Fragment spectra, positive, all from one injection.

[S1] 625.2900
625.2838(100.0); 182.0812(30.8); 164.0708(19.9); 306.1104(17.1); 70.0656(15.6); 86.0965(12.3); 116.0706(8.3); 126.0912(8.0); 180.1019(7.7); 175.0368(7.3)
By mass alone: 116.0706 C5H10NO2+, 86.0965 C5H12N+, 70.0656 C4H8N+. Commonly read as 86.0965 (leucine or isoleucine immonium), 70.0656 (proline immonium), though other structures fit. Retention 147 s.

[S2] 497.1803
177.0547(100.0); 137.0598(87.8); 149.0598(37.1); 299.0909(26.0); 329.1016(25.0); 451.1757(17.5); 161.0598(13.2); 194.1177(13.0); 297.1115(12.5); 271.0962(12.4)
C27H29O9+; most likely C27H28O9 as [M+H]+. No structure assigned. Confidence 0.74. Retention 159 s.
Peaks:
  137.0598 = C8H9O2+
  149.0598 = C9H9O2+
  161.0598 = C10H9O2+
  177.0547 = C10H9O3+
  271.0962 = C16H15O4+
  297.1115 = C18H17O4+
  299.0909 = C17H15O5+ (C10H14O4 lost)
  329.1016 = C18H17O6+ (C9H12O3 lost)
  451.1757 = C26H27O7+ (CH2O2 lost)

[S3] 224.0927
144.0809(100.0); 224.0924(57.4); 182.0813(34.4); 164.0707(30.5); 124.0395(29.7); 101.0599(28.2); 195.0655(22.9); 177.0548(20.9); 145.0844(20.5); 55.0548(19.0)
Tentative composition C11H14NO4+. Confidence 0.55. Retention 120 s.
Peaks:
  55.0548 = C4H7+ (C7H7NO4 lost)
  101.0599 = C5H9O2+ (C6H5NO2 lost)
  124.0395 = C6H6NO2+ (C5H8O2 lost)
  144.0809 = C10H10N+ (CH4O4 lost)
  164.0707 = C9H10NO2+ (C2H4O2 lost)
  177.0548 = C10H9O3+ (CH5NO lost)
  182.0813 = C9H12NO3+ (C2H2O lost)
  195.0655 = C10H11O4+ (CH3N lost)
  224.0924 = C11H14NO4+ (precursor)

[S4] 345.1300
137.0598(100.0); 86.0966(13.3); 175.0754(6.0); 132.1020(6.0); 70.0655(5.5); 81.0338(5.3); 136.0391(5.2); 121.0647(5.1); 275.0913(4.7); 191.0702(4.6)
By mass alone: 86.0966 C5H12N+, 70.0655 C4H8N+. Retention 123 s.

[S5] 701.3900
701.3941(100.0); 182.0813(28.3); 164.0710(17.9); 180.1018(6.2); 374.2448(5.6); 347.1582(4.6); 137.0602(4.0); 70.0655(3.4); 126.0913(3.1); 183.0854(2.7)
By mass alone: 70.0655 C4H8N+. Retention 162 s.

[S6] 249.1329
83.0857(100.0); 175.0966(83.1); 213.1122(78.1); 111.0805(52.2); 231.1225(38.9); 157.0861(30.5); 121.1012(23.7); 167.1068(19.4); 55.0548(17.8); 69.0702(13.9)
A weak lead: MG 8:1;O2, C11H20O6, [M+H]+. Confidence 0.57. Retention 139 s.
Peaks:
  55.0548 = C4H7+ (C7H14O6 lost)
  69.0702 = C5H9+ (C6H12O6 lost)
  83.0857 = C6H11+ (C5H10O6 lost)
  111.0805 = C7H11O+ (C4H10O5 lost)
  157.0861 = C8H13O3+ (C3H8O3 lost)
  167.1068 = C10H15O2+ (CH6O4 lost)
  175.0966 = C8H15O4+ (C3H6O2 lost)
  213.1122 = C11H17O4+ (2 H2O lost)
  231.1225 = C11H19O5+ (H2O lost)

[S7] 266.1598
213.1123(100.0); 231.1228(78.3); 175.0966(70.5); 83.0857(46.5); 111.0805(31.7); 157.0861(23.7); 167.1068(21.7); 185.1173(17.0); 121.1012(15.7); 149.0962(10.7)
A weak lead: MG 8:1;O2, C11H20O6, [M+NH4]+. Confidence 0.79. Retention 139 s.
Peaks:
  83.0857 = C6H11+ (C5H13NO6 lost)
  111.0805 = C7H11O+ (C4H13NO5 lost)
  149.0962 = C10H13O+ (CH11NO5 lost)
  157.0861 = C8H13O3+ (C3H11NO3 lost)
  167.1068 = C10H15O2+ (CH9NO4 lost)
  175.0966 = C8H15O4+ (C3H9NO2 lost)
  185.1173 = C10H17O3+ (CH7NO3 lost)
  213.1123 = C11H17O4+ (2 H2O + NH3 lost)
  231.1228 = C11H19O5+ (H2O + NH3 lost)

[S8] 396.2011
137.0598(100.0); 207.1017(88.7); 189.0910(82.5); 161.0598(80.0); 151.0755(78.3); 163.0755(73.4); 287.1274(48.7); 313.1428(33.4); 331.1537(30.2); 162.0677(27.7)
Likely 4,7,9,9'-Tetrahydroxy-3,3'-dimethoxy-8-O-4'-neolignan, COc1cc(C(O)C(CO)Oc2ccc(CCCO)cc2OC)ccc1O (C20H26O7, [M+NH4]+). Confidence 0.72. Retention 157 s.
Peaks:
  137.0598 = C8H9O2+
  151.0755 = C9H11O2+
  161.0598 = C10H9O2+
  162.0677 = C10H10O2+•
  163.0755 = C10H11O2+
  189.0910 = C12H13O2+
  207.1017 = C12H15O3+ (C8H15NO4 lost)
  287.1274 = C17H19O4+ (C3H11NO3 lost)
  313.1428 = C19H21O4+ (CH9NO3 lost)
  331.1537 = C19H23O5+ (CH7NO2 lost)
Possible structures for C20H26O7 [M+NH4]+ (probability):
  72% 4,7,9,9'-Tetrahydroxy-3,3'-dimethoxy-8-O-4'-neolignan, COc1cc(C(O)C(CO)Oc2ccc(CCCO)cc2OC)ccc1O
  28% other

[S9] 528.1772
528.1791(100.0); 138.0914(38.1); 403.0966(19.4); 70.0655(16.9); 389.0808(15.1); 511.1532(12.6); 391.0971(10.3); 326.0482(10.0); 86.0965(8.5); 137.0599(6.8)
Precursor loses NH3 to 511.1532. By mass alone: 86.0965 C5H12N+, 70.0655 C4H8N+. Commonly read as 86.0965 (leucine or isoleucine immonium), 70.0655 (proline immonium), though other structures fit. Tentative formulas, best first: C26H30N3O7S+ (100% of fragment height). Retention 152 s.

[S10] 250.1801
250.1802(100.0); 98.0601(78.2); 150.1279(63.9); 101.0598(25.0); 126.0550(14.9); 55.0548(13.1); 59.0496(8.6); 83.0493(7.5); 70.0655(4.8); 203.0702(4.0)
C15H24NO2+; most likely C15H23NO2 as [M+H]+. No structure assigned. Confidence 0.82. Retention 147 s.
Peaks:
  55.0548 = C4H7+ (C11H17NO2 lost)
  59.0496 = C3H7O+ (C12H17NO lost)
  70.0655 = C4H8N+ (C11H16O2 lost)
  83.0493 = C5H7O+ (C10H17NO lost)
  98.0601 = C5H8NO+ (C10H16O lost)
  101.0598 = C5H9O2+ (C10H15N lost)
  126.0550 = C6H8NO2+ (C9H16 lost)
  150.1279 = C10H16N+ (C5H8O2 lost)
  250.1802 = C15H24NO2+ (precursor)

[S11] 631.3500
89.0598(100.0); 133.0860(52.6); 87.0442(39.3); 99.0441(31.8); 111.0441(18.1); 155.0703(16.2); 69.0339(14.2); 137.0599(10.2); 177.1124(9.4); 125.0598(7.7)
C28H55O15+; most likely C28H54O15 as [M+H]+. No structure assigned. Confidence 0.86. Retention 153 s.
Peaks:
  69.0339 = C4H5O+
  87.0442 = C4H7O2+
  89.0598 = C4H9O2+
  99.0441 = C5H7O2+
  111.0441 = C6H7O2+
  125.0598 = C7H9O2+
  137.0599 = C8H9O2+
  155.0703 = C8H11O3+
  177.1124 = C8H17O4+
Possible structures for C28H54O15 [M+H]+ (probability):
  17% OCCOCCOCCOCCOCCOCCOC1COC2C(OCCOCCOCCOCCOCCO)COC12 (in silico)
  83% other

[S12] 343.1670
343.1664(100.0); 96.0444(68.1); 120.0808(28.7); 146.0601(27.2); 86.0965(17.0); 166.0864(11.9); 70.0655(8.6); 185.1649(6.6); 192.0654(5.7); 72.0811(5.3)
Tentative formulas, best first: C16H27N2O4S+ (97% of fragment height); C19H23N2O4+ (94% of fragment height). If right, neutral C16H26N2O4S, [M+H]+. If C16H27N2O4S+: fragments: 192.0654 C10H10NO3+, 185.1649 C10H21N2O+, 166.0864 C9H12NO2+, 146.0601 C9H8NO+, 120.0808 C8H10N+, 96.0444 C5H6NO+, 86.0965 C5H12N+, 72.0811 C4H10N+, 70.0655 C4H8N+. Retention 141 s.

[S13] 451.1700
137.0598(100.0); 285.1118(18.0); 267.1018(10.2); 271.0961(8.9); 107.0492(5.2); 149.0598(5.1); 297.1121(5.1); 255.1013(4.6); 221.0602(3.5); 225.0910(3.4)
Tentative formulas, best first: C21H27N2O9+ (97% of fragment height). Retention 135 s.

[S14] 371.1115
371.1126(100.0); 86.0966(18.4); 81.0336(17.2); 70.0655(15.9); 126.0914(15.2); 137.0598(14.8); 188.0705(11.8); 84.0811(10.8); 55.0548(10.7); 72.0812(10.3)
By mass alone: 86.0966 C5H12N+, 84.0811 C5H10N+, 72.0812 C4H10N+, 70.0655 C4H8N+, 55.0548 C4H7+. Commonly read as 86.0966 (leucine or isoleucine immonium), 84.0811 (lysine or pipecolate immonium), 70.0655 (proline immonium), though other structures fit. Retention 152 s.

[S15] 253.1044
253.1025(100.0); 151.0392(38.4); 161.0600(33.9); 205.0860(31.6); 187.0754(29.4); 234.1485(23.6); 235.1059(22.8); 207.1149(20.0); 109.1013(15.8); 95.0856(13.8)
By mass alone: 109.1013 C8H13+, 95.0856 C7H11+. Retention 128 s.

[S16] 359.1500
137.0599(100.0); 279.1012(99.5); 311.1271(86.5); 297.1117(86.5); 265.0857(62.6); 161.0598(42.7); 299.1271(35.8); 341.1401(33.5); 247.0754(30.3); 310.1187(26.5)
Precursor loses H2O to 341.1401. Tentative formulas, best first: C18H20FN4O3+ (100% of fragment height). Retention 150 s.

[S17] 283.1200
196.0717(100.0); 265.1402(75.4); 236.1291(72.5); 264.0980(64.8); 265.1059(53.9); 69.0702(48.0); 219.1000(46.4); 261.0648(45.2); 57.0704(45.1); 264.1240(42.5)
By mass alone: 69.0702 C5H9+, 57.0704 C4H9+. Retention 126 s.

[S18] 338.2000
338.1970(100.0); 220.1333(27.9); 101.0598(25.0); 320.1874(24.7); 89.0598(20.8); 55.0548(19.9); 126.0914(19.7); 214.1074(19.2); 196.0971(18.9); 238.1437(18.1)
By mass alone: 89.0598 C4H9O2+, 55.0548 C4H7+. Commonly read as 89.0598 (polyethylene glycol unit), though other structures fit. Tentative formulas, best first: C15H32NO5S+ (85% of fragment height). Retention 160 s.

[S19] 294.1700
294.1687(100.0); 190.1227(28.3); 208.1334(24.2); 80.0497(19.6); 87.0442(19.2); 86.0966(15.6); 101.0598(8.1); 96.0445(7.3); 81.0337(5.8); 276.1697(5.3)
Tentative composition C16H24NO4+. Confidence 0.80. Retention 121 s.
Peaks:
  80.0497 = C5H6N+
  81.0337 = C5H5O+
  86.0966 = C5H12N+
  87.0442 = C4H7O2+
  96.0445 = C5H6NO+ (C11H18O3 lost)
  101.0598 = C5H9O2+ (C11H15NO2 lost)
  190.1227 = C12H16NO+ (C4H8O3 lost)
  208.1334 = C12H18NO2+ (C4H6O2 lost)
  294.1687 = C16H24NO4+ (precursor)

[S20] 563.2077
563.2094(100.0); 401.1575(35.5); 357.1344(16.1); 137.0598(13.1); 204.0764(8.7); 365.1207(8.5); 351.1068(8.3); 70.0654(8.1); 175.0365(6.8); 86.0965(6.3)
Precursor loses C6H10O5 to 401.1575. By mass alone: 86.0965 C5H12N+, 70.0654 C4H8N+. Commonly read as 86.0965 (leucine or isoleucine immonium), 70.0654 (proline immonium), though other structures fit. Retention 127 s.

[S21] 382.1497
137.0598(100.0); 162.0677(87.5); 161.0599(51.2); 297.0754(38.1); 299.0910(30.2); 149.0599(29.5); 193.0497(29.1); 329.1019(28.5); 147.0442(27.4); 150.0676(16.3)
[M+NH4]+ of C18H20O8; best candidate, uncertain: guaiacylglycerol-beta-vanillic acid ether, COc1cc(C(O)C(CO)Oc2ccc(C(=O)O)cc2OC)ccc1O. Confidence 0.51. Retention 135 s.
Peaks:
  137.0598 = C8H9O2+
  147.0442 = C9H7O2+
  149.0599 = C9H9O2+
  150.0676 = C9H10O2+•
  161.0599 = C10H9O2+
  162.0677 = C10H10O2+•
  193.0497 = C10H9O4+ (C8H15NO4 lost)
  297.0754 = C17H13O5+ (CH11NO3 lost)
  299.0910 = C17H15O5+ (CH9NO3 lost)
  329.1019 = C18H17O6+ (2 H2O + NH3 lost)
Possible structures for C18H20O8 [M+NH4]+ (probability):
  51% guaiacylglycerol-beta-vanillic acid ether, COc1cc(C(O)C(CO)Oc2ccc(C(=O)O)cc2OC)ccc1O
  7% COc1cc(C(=O)O)ccc1Oc1ccc(C(O)C(O)CO)cc1OC
  42% other

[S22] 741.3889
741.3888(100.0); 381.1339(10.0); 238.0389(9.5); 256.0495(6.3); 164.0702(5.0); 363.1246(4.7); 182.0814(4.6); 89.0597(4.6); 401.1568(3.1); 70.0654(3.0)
By mass alone: 89.0597 C4H9O2+, 70.0654 C4H8N+. Commonly read as 89.0597 (polyethylene glycol unit), 70.0654 (proline immonium), though other structures fit. Retention 160 s.

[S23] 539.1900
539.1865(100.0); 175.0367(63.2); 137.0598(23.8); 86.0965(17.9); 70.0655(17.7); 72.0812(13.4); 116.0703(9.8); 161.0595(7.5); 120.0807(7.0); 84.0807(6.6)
By mass alone: 120.0807 C8H10N+, 116.0703 C5H10NO2+, 86.0965 C5H12N+, 84.0807 C5H10N+, 72.0812 C4H10N+, 70.0655 C4H8N+. Commonly read as 86.0965 (leucine or isoleucine immonium), 70.0655 (proline immonium), though other structures fit. Retention 141 s.

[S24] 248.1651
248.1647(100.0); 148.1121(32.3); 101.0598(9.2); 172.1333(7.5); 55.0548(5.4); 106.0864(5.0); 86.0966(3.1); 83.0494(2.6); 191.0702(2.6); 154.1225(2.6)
Tentative composition C15H22NO2+. Confidence 0.55. Retention 118 s.
Peaks:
  55.0548 = C4H7+ (C11H15NO2 lost)
  83.0494 = C5H7O+ (C10H15NO lost)
  86.0966 = C5H12N+ (C10H10O2 lost)
  101.0598 = C5H9O2+ (C10H13N lost)
  106.0864 = C4H12NO2+ (C11H10 lost)
  148.1121 = C10H14N+ (C5H8O2 lost)
  154.1225 = C9H16NO+ (C6H6O lost)
  172.1333 = C9H18NO2+ (C6H4 lost)
  248.1647 = C15H22NO2+ (precursor)

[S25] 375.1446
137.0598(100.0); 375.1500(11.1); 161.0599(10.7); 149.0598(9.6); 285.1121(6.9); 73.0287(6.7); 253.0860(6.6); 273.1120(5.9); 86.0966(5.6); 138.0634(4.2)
C20H23O7+; most likely C20H22O7 as [M+H]+. No structure assigned. Confidence 0.74. Retention 127 s.
Peaks:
  73.0287 = C3H5O2+
  137.0598 = C8H9O2+
  149.0598 = C9H9O2+
  161.0599 = C10H9O2+
  253.0860 = C16H13O3+ (C4H10O4 lost)
  273.1120 = C16H17O4+ (C4H6O3 lost)
  285.1121 = C17H17O4+ (C3H6O3 lost)
Possible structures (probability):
  38% COc1cc(C2Oc3c(OC)cc(C(=O)CCO)cc3C2CO)ccc1O as [M+H]+
  4% COc1cc(C(O)C(CO)Oc2ccc(C(=O)CCO)cc2OC)ccc1O as [M+H-H2O]+
  58% other

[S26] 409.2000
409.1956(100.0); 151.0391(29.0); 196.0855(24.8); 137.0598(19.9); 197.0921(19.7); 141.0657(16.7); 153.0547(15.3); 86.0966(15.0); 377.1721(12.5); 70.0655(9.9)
By mass alone: 141.0657 C6H9N2O2+, 86.0966 C5H12N+, 70.0655 C4H8N+. Commonly read as 86.0966 (leucine or isoleucine immonium), 70.0655 (proline immonium), though other structures fit. Tentative formulas, best first: C17H33N2O7S+ (100% of fragment height). Retention 116 s.

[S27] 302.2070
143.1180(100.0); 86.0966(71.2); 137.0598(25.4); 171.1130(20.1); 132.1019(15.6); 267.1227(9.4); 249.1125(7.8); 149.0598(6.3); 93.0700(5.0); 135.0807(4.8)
Tentative composition C14H28N3O4+. Confidence 0.69. Retention 145 s.
Peaks:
  86.0966 = C5H12N+
  93.0700 = C7H9+
  132.1019 = C6H14NO2+ (C8H14N2O2 lost)
  135.0807 = C9H11O+ (C5H17N3O3 lost)
  137.0598 = C8H9O2+ (C6H19N3O2 lost)
  143.1180 = C7H15N2O+ (C7H13NO3 lost)
  149.0598 = C9H9O2+ (C5H19N3O2 lost)
  171.1130 = C8H15N2O2+ (C6H13NO2 lost)

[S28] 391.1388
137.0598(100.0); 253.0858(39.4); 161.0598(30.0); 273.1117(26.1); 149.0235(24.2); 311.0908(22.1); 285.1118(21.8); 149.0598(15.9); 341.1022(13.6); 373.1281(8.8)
C20H23O8+; most likely C20H22O8 as [M+H]+. No structure assigned. Confidence 0.76. Retention 158 s.
Peaks:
  137.0598 = C8H9O2+
  149.0235 = C8H5O3+
  149.0598 = C9H9O2+
  161.0598 = C10H9O2+
  253.0858 = C16H13O3+ (C4H10O5 lost)
  273.1117 = C16H17O4+ (C4H6O4 lost)
  285.1118 = C17H17O4+ (C3H6O4 lost)
  311.0908 = C18H15O5+ (C2H8O3 lost)
  341.1022 = C19H17O6+ (CH6O2 lost)
  373.1281 = C20H21O7+ (H2O lost)
Possible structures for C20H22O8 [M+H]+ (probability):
  14% COc1cc(C2Oc3c(OC)cc(C(=O)C(O)CO)cc3C2CO)ccc1O
  86% other

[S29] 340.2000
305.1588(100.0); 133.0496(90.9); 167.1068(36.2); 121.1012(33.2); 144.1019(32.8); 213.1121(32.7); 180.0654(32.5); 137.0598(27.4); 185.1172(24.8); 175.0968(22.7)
Not annotated. Retention 136 s.

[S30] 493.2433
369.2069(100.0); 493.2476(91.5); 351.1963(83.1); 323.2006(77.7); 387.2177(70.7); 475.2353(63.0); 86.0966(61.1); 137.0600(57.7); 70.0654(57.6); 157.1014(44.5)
Precursor loses H2O to 475.2353. By mass alone: 157.1014 C12H13+, 86.0966 C5H12N+, 70.0654 C4H8N+. Commonly read as 86.0966 (leucine or isoleucine immonium), 70.0654 (proline immonium), though other structures fit. Tentative formulas, best first: C27H33N4O5+ (100% of fragment height). Retention 147 s.

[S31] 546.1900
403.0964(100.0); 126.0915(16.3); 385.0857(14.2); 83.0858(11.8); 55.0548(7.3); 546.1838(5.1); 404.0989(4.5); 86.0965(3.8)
By mass alone: 83.0858 C6H11+, 55.0548 C4H7+. Retention 145 s.

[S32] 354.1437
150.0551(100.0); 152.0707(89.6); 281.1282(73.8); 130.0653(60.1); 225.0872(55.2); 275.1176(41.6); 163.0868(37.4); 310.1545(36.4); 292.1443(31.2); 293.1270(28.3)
Precursor loses CO2 to 310.1545. By mass alone: 130.0653 C9H8N+. Commonly read as 130.0653 (indole methylene), though other structures fit. Tentative formulas, best first: C19H20N3O4+ (100% of fragment height). Retention 142 s.

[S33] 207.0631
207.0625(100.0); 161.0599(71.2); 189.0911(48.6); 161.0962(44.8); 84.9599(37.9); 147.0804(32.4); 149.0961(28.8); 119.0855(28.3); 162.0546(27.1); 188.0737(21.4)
Tentative composition C9H12NaO4+. The call may need more than this one scan. Retention 119 s.

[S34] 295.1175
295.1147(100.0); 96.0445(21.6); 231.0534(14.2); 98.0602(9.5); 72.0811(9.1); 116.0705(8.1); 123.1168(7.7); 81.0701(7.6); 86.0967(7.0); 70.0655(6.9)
By mass alone: 123.1168 C9H15+, 116.0705 C5H10NO2+, 86.0967 C5H12N+, 81.0701 C6H9+, 72.0811 C4H10N+, 70.0655 C4H8N+. Commonly read as 86.0967 (leucine or isoleucine immonium), 70.0655 (proline immonium), though other structures fit. Retention 145 s.

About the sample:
Source: Homo sapiens
Mass spectrometer: Q Exactive
Extract: ethanol-water (9:1)
Material: feces
Method: C18 positive ESI, Q Exactive
Clinical group: healthy
Project: Amerindians UrbanizationGradient
MassIVE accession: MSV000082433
